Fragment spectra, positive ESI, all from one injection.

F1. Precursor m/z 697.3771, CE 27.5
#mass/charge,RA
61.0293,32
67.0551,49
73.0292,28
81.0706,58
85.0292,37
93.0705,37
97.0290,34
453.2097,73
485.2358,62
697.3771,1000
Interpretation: Tentative composition C34H58NaO13+.
Assigned peaks: 697.3771 = precursor; 485.2358 = C22H38NaO10+; 453.2097 = C21H34NaO9+; 97.0290 = C5H5O2+; 93.0705 = C7H9+; 85.0292 = C4H5O2+; 81.0706 = C6H9+; 73.0292 = C3H5O2+; 67.0551 = C5H7+; 61.0293 = C2H5O2+

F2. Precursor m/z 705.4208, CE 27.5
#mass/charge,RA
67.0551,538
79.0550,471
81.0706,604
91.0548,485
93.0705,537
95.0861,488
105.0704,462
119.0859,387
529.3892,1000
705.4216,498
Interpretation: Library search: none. No formula scored well. Mass differences fit C6H8O6 to 529.3892. Small ions: 119.0859 C9H11+, 105.0704 C8H9+, 95.0861 C7H11+, 93.0705 C7H9+, 91.0548 C7H7+, 81.0706 C6H9+.

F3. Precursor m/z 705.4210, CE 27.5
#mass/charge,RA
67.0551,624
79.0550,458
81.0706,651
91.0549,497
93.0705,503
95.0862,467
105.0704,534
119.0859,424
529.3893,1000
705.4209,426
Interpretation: Tentative composition C39H61O11+.
Assigned peaks: 705.4209 = precursor; 529.3893 = C33H53O5+ loss of C6H8O6; 119.0859 = C9H11+; 105.0704 = C8H9+; 95.0862 = C7H11+; 93.0705 = C7H9+; 91.0549 = C7H7+; 81.0706 = C6H9+; 79.0550 = C6H7+; 67.0551 = C5H7+

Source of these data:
Study organism: Arundina graminifolia
Mass spectrometer: Q Exactive
Project: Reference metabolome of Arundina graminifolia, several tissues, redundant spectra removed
